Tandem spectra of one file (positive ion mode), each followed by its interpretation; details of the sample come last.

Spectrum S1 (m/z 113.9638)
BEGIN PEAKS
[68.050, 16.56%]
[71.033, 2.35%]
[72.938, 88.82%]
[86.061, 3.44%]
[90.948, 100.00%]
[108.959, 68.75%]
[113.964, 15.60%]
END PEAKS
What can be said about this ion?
Probably not a sample metabolite as such: iron adduct ion, FeC2H4NO+. Eluted at 141 s.

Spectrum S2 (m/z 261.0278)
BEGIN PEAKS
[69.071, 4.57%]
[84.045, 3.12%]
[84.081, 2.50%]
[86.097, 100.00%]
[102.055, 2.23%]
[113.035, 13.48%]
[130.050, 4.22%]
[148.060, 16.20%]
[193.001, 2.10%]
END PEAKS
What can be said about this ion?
Low-mass fragments fit 113.035 C4H5N2O2+. No confident formula. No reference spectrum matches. Eluted at 139 s.

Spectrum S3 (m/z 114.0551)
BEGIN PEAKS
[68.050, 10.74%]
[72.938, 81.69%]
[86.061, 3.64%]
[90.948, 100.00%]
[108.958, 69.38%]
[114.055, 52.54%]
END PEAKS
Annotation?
Best ion formula, uncertain: C5H8NO2+. A better scan would help confirm this. Some main peaks are unassigned, so the spectrum may be mixed. Eluted at 147 s.

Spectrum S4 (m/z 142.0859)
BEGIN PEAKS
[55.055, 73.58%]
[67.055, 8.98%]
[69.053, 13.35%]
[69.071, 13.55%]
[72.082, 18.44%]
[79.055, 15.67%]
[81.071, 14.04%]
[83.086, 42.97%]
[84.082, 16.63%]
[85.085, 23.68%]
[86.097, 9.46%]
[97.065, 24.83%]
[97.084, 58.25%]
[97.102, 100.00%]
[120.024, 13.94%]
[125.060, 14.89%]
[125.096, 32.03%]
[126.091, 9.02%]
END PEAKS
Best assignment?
Composition C7H12NO2+; not identified further. Some main peaks are unassigned, so the spectrum may be mixed. Eluted at 133 s.

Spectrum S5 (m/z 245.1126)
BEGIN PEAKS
[70.066, 30.59%] (C4H8N+)
[72.082, 5.16%] (C4H10N+)
[84.045, 44.51%] (C4H6NO+)
[84.081, 6.14%] (C5H10N+)
[86.097, 24.57%] (C5H12N+)
[102.055, 6.20%] (C4H8NO2+)
[113.035, 40.19%] (C4H5N2O2+)
[116.071, 100.00%] (C5H10NO2+)
[129.102, 4.49%] (C6H13N2O+)
[130.086, 2.48%]
[132.065, 18.53%] (C5H10NO3+)
[132.102, 2.94%]
[147.113, 2.50%]
[181.097, 10.03%] (C9H13N2O2+)
[209.092, 9.56%] (C10H13N2O3+)
[227.102, 80.27%] (C10H15N2O4+)
[228.086, 5.64%] (C10H14NO5+)
[245.113, 3.45%] (precursor)
END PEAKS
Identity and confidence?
Tentatively Glu-Pro, NC(CCC(=O)O)C(=O)N1CCCC1C(=O)O or a related isomer (C10H16N2O5, [M+H]+). Likely class: Carboxylic acids and derivatives. Eluted at 137 s.
Ranked candidates for C10H16N2O5 [M+H]+: 0.63 Glu-Pro, NC(CCC(=O)O)C(=O)N1CCCC1C(=O)O; 0.37 none of these

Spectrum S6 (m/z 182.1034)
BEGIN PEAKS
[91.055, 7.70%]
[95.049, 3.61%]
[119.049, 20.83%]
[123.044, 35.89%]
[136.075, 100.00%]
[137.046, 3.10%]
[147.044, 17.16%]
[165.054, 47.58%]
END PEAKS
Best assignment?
Low-mass fragments fit 123.044 C7H7O2+. No confident formula. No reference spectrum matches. Eluted at 147 s.

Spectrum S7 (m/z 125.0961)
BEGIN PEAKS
[55.019, 11.02%] (C3H3O+)
[55.055, 69.58%] (C4H7+)
[55.935, 100.00%]
[56.966, 32.20%]
[65.964, 5.89%]
[67.055, 10.69%] (C5H7+)
[69.034, 8.00%] (C4H5O+)
[69.071, 14.62%] (C5H9+)
[79.055, 11.67%] (C6H7+)
[81.070, 27.78%] (C6H9+)
[83.050, 8.47%] (C5H7O+)
[83.086, 6.77%] (C6H11+)
[97.102, 33.06%] (C7H13+)
[105.884, 6.10%]
[107.086, 15.10%] (C8H11+)
[115.964, 7.38%]
[116.972, 26.15%]
[125.096, 62.79%] (precursor)
END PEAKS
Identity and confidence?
Composition C8H13O+; not identified further. Eluted at 150 s.

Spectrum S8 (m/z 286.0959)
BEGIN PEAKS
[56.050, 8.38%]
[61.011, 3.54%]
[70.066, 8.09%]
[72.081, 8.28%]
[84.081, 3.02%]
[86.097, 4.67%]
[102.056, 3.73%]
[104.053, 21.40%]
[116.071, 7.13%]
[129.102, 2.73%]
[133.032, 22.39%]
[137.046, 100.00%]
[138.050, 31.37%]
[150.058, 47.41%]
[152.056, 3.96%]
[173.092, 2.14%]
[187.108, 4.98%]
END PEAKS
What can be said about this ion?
Low-mass fragments fit 116.071 C5H10NO2+, 72.081 C4H10N+, 70.066 C4H8N+. No confident formula. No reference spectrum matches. Eluted at 136 s.

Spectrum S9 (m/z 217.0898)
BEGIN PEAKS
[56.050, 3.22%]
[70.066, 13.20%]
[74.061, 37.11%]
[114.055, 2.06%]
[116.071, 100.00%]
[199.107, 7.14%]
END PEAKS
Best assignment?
Likely formula C9H13NO5 ([M+H]+, ion C9H14NO5+). What was isolated is the M+1 isotope of that ion. Eluted at 133 s.

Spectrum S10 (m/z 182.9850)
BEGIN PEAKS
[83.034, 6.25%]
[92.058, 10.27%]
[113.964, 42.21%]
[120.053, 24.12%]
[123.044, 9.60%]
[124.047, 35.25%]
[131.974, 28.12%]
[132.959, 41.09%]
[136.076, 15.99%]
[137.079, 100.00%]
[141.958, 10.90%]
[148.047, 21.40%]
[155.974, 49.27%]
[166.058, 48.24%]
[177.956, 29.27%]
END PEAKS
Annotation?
Reads as inorganic or metal-containing ion. A better scan would help confirm this. Eluted at 148 s.

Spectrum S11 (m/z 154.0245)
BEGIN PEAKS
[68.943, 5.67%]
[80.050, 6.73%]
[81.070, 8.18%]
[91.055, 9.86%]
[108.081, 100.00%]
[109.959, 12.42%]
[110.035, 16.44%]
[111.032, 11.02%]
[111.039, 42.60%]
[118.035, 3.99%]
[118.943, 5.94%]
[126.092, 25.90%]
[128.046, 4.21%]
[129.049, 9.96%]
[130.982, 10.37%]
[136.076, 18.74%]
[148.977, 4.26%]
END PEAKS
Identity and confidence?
Best ion formula, uncertain: C5H4N3O3+. The call may need more than this one scan. Eluted at 148 s.

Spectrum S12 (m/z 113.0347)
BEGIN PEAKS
[57.034, 0.84%]
[67.055, 0.96%]
[70.029, 21.89%] (C3H4NO+)
[71.050, 1.37%]
[71.930, 1.13%]
[71.941, 1.42%]
[85.065, 0.67%]
[89.951, 0.67%]
[95.024, 2.12%] (C4H3N2O+)
[95.050, 0.81%]
[96.008, 12.95%] (C4H2NO2+)
[96.081, 0.57%]
[113.035, 100.00%] (precursor)
END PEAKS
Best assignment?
Tentatively Uracil, O=c1cc[nH]c(=O)[nH]1 (C4H4N2O2, [M+H]+). Eluted at 141 s.
Ranked candidates for C4H4N2O2 [M+H]+: 0.61 Uracil, O=c1cc[nH]c(=O)[nH]1; 0.39 none of these

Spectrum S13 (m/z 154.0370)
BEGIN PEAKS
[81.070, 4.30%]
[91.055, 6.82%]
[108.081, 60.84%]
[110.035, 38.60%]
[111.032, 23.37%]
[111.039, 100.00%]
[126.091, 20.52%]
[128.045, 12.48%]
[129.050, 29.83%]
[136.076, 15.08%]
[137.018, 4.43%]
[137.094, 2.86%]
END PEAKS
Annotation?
Losses from the precursor: HNCO to 111.032. Low-mass fragments fit 110.035 C4H4N3O+. No confident formula. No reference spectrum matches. Eluted at 137 s.

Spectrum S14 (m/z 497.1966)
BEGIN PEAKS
[84.045, 12.87%] (C4H6NO+)
[96.045, 5.40%] (C5H6NO+)
[97.029, 2.28%]
[98.060, 5.36%] (C5H8NO+)
[126.055, 41.70%] (C6H8NO2+)
[127.040, 2.75%]
[138.055, 100.00%] (C7H8NO2+)
[144.065, 20.50%] (C6H10NO3+)
[168.065, 27.27%] (C8H10NO3+)
[186.076, 24.91%] (C8H12NO4+)
[204.086, 46.53%] (C8H14NO5+)
[222.097, 7.24%] (C8H16NO6+)
[276.108, 8.93%] (C11H18NO7+)
[456.101, 2.22%]
[479.187, 6.56%]
END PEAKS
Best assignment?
[M+H]+ of C19H32N2O13; probably (NAG)(NAM)-None, CC(=O)NC1C(OC2C(CO)OC(O)C(NC(C)=O)C2OC(C)C(=O)O)OC(CO)C(O)C1O or a near isomer. Eluted at 140 s.
Ranked candidates for C19H32N2O13 [M+H]+: 0.24 (NAG)(NAM)-None, CC(=O)NC1C(OC2C(CO)OC(O)C(NC(C)=O)C2OC(C)C(=O)O)OC(CO)C(O)C1O; 0.15 beta-MurNAc-(1->4)-GlcpNAc, CC(=O)NC1C(O)OC(CO)C(OC2OC(CO)C(O)C(OC(C)C(=O)O)C2NC(C)=O)C1O; 0.61 none of these

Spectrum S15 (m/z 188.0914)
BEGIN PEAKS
[70.066, 11.21%] (C4H8N+)
[71.069, 11.41%]
[82.066, 5.58%] (C5H8N+)
[84.081, 3.49%]
[116.071, 69.48%] (C5H10NO2+)
[117.074, 100.00%]
[124.076, 3.39%]
[128.071, 67.14%] (C6H10NO2+)
[142.086, 28.37%] (C7H12NO2+)
[188.092, 55.42%] (precursor)
END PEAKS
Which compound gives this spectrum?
Likely formula C8H13NO4 ([M+H]+, ion C8H14NO4+). Eluted at 129 s.
Ranked candidates for C8H13NO4 [M+H]+: 0.45 1-(2-carboxyethyl)pyrrolidine-2-carboxylic acid, O=C(O)CCN1CCCC1C(=O)O; 0.03 6-(carboxymethyl)piperidine-2-carboxylic acid, O=C(O)CC1CCCC(C(=O)O)N1; 0.52 none of these

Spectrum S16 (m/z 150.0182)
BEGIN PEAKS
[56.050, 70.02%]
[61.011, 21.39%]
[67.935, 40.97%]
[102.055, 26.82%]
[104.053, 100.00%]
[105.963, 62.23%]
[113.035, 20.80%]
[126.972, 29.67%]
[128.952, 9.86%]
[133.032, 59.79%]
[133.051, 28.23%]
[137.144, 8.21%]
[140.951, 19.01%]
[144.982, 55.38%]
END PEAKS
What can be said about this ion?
No confident formula. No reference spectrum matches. Eluted at 131 s.

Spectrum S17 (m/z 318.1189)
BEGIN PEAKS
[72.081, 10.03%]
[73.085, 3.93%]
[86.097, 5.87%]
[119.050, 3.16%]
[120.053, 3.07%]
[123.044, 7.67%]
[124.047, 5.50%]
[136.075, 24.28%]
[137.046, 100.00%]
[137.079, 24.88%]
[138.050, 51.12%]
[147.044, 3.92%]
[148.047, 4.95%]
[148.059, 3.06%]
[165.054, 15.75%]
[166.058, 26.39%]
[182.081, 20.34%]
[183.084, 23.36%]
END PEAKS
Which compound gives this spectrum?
Low-mass fragments fit 137.046 C5H5N4O+, 123.044 C7H7O2+, 86.097 C5H12N+, 72.081 C4H10N+. Ranked ion formulas (unconfirmed): C14H24NO3S2+ (54% of fragment height). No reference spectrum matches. Eluted at 136 s.

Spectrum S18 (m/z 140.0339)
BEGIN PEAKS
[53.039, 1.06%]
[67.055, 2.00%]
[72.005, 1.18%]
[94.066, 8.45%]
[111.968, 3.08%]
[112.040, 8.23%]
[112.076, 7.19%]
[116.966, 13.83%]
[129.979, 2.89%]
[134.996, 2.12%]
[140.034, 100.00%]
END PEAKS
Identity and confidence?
Best ion formula, uncertain: C6H6NO3+. The call may need more than this one scan. Eluted at 142 s.

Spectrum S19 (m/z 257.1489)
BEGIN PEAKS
[50.955, 4.16%]
[70.066, 5.20%] (C4H8N+)
[81.030, 4.90%]
[84.082, 11.51%] (C5H10N+)
[103.970, 5.03%]
[128.046, 5.95%]
[128.071, 8.17%] (C6H10NO2+)
[130.086, 100.00%] (C6H12NO2+)
[130.919, 5.93%]
[179.999, 5.04%]
[195.149, 13.68%] (C11H19N2O+)
[202.975, 21.00%]
[220.986, 10.31%]
END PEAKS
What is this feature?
Best ion formula, uncertain: C12H21N2O4+. The call may need more than this one scan. Eluted at 131 s.
Ranked candidates for C12H20N2O4 [M+H]+: 0.11 2-amino-6-(3-prop-2-ynoxypropanoylamino)hexanoic acid, C#CCOCCC(=O)NCCCCC(N)C(=O)O; 0.89 none of these

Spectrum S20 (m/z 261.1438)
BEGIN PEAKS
[69.071, 4.69%] (C5H9+)
[84.045, 2.30%]
[84.081, 2.38%]
[86.097, 100.00%] (C5H12N+)
[113.035, 13.96%] (C4H5N2O2+)
[130.050, 4.79%] (C5H8NO3+)
[148.060, 15.33%] (C5H10NO4+)
[174.992, 2.15%]
[193.002, 3.87%]
[261.143, 12.61%] (precursor)
END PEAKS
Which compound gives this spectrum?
[M+H]+ of C11H20N2O5; probably Leu-Glu, CC(C)CC(N)C(=O)NC(CCC(=O)O)C(=O)O or a near isomer. Eluted at 140 s.
Ranked candidates for C11H20N2O5 [M+H]+: 0.87 Leu-Glu, CC(C)CC(N)C(=O)NC(CCC(=O)O)C(=O)O; 0.13 none of these

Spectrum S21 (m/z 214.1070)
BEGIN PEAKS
[55.019, 7.93%] (C3H3O+)
[70.066, 4.90%] (C4H8N+)
[84.081, 38.67%] (C5H10N+)
[95.049, 4.27%] (C6H7O+)
[113.083, 3.64%]
[121.065, 5.51%] (C8H9O+)
[136.076, 3.72%] (C8H10NO+)
[148.075, 9.28%] (C9H10NO+)
[149.059, 5.92%] (C9H9O2+)
[150.091, 3.85%] (C9H12NO+)
[166.086, 15.43%] (C9H12NO2+)
[167.070, 28.98%] (C9H11O3+)
[178.086, 4.68%] (C10H12NO2+)
[179.070, 11.41%] (C10H11O3+)
[184.097, 43.33%] (C9H14NO3+)
[196.096, 20.72%] (C10H14NO3+)
[197.080, 9.04%] (C10H13O4+)
[214.107, 100.00%] (precursor)
END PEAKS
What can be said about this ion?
Likely formula C10H15NO4 ([M+H]+, ion C10H16NO4+). Eluted at 131 s.

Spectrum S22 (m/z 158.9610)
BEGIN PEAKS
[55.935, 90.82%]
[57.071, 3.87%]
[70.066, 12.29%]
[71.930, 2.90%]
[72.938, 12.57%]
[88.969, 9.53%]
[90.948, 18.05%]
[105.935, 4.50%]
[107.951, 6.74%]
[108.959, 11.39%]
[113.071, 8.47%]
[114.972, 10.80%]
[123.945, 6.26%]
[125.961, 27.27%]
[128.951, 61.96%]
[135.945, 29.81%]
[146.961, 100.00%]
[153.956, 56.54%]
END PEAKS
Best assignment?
Reads as inorganic or metal-containing ion. Eluted at 142 s.

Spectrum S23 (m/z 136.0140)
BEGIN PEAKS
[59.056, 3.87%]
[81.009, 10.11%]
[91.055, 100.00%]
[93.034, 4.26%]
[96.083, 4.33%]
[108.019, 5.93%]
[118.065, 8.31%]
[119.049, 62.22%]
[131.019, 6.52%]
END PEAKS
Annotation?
Best ion formula, uncertain: C5H2N3O2+. This ion alone may not settle the call. Some main peaks are unassigned, so the spectrum may be mixed. Eluted at 151 s.

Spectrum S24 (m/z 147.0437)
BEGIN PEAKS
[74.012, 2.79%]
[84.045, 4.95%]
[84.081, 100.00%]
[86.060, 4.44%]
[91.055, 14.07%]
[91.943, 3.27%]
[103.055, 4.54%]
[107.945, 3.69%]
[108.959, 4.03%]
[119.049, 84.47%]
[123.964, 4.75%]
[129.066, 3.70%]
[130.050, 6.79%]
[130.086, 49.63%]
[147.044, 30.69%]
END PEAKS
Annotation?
Losses from the precursor: CO to 119.049. Low-mass fragments fit 91.055 C7H7+, 84.081 C5H10N+. Possible markers: 84.081 (lysine or pipecolate immonium). No confident formula. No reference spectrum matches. Eluted at 141 s.

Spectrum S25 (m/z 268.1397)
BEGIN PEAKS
[83.061, 2.36%]
[86.097, 3.88%]
[87.100, 2.27%]
[110.071, 64.65%] (C5H8N3+)
[136.062, 7.76%] (C5H6N5+)
[137.046, 100.00%] (C5H5N4O+)
[138.050, 9.55%]
[138.065, 2.36%]
[153.041, 4.89%] (C5H5N4O2+)
[156.077, 6.46%] (C6H10N3O2+)
[223.155, 4.66%]
[251.150, 5.02%]
END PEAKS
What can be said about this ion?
Likely formula C11H17N5O3 ([M+H]+, ion C11H18N5O3+). A better scan would help confirm this. Eluted at 137 s.

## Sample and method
Instrument: Q Exactive
Material: sewage sludge
Method: iterative inclusion list acquisition
Title: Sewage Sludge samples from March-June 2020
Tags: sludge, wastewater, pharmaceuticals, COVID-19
